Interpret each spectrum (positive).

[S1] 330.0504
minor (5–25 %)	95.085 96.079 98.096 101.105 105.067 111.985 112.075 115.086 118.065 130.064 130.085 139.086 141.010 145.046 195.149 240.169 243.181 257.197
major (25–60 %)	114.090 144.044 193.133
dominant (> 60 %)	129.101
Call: Best ion formula, uncertain: C15H12N3O4S+. A better scan would help confirm this. tR 6.7 min.

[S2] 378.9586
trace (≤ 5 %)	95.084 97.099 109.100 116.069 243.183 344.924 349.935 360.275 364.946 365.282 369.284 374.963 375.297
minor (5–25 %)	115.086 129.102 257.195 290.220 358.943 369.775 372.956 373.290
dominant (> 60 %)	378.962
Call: Low-mass fragments fit 116.069 C5H10NO2+, 115.086 C5H11N2O+, 97.099 C7H13+. Formula: undetermined. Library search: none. tR 6.8 min.

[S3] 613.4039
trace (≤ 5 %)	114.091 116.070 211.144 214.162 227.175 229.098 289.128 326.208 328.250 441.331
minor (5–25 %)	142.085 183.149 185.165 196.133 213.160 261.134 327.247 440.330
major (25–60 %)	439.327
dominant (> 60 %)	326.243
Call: Best ion formula, uncertain: C33H53N6O5+. Estimated probability 0.58. tR 6.8 min.
Candidates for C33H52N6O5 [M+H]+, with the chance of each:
- CNC(C(=O)NC(C(=O)N(C)C(C(=O)N(C)C(C(=O)NCC(=O)c1c[nH]c2ccccc12)C(C)C)C(C)C)C(C)C)C(C)C (in silico) 12%
- not listed 88%
Annotated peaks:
- 142.085: C7H12NO2+
- 183.149: C10H19N2O+
- 185.165: C10H21N2O+
- 196.133: C11H18NO2+
- 211.144: C11H19N2O2+
- 213.160: C11H21N2O2+

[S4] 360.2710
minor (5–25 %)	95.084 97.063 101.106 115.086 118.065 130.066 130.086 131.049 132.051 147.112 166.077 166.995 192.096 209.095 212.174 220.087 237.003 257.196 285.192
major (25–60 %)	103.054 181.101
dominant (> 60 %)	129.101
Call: Low-mass fragments fit 115.086 C5H11N2O+, 101.106 C5H13N2+. Formula: undetermined. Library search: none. tR 6.8 min.

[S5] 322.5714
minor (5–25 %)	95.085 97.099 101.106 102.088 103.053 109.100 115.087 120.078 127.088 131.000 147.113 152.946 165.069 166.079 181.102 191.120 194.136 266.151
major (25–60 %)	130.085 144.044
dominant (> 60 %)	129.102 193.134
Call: Low-mass fragments fit 115.087 C5H11N2O+, 101.106 C5H13N2+. Formula: undetermined. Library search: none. tR 6.8 min.

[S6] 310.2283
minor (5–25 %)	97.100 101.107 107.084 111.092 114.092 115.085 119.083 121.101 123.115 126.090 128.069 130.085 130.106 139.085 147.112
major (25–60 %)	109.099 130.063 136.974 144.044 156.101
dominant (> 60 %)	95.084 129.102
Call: Low-mass fragments fit 121.101 C9H13+, 111.092 C6H11N2+, 101.107 C5H13N2+, 97.100 C7H13+. Formula: undetermined. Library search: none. tR 6.8 min.

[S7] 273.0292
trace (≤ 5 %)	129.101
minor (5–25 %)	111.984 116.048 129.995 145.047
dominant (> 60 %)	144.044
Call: [M+H]+ of C13H8N2O3S, probably Indolokine A5, O=C(O)c1csc(C(=O)c2c[nH]c3ccccc23)n1. Class: Indoles and derivatives. Estimated probability 0.74. tR 6.8 min.
Candidates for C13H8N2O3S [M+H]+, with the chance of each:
- Indolokine A5, O=C(O)c1csc(C(=O)c2c[nH]c3ccccc23)n1 74%
- 1H-indole-3-carbonyl 1,3-thiazole-4-carboxylate, O=C(OC(=O)c1c[nH]c2ccccc12)c1cscn1 3%
- not listed 23%
Annotated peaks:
- 111.984: C4H2NOS+ loss of C9H7NO2
- 116.048: C8H6N+ (*c1c[nH]c2ccccc12)
- 129.995: C4H4NO2S+ (*c1nc(C(=O)O)cs1)
- 144.044: C9H6NO+ (*C(=O)c1c[nH]c2ccccc12)

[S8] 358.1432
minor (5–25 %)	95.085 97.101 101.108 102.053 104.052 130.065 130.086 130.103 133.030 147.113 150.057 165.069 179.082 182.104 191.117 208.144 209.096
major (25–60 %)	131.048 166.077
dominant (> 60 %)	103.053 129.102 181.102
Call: Low-mass fragments fit 102.053 C4H8NO2+, 101.108 C5H13N2+, 97.101 C7H13+. Ranked ion formulas (unconfirmed): C15H24N3O5S+ (100% of fragment height). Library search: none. tR 6.9 min.

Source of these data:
Source: Photorhabdus or Xenorhabdus
Mass spectrometer: impact
Preparation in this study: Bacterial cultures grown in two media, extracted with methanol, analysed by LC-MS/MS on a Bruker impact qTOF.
Material: bacterial culture extract
Method: Bruker impact qTOF LC-MS/MS
Extract: methanol
Study: PhotoXeno Thai screen
MassIVE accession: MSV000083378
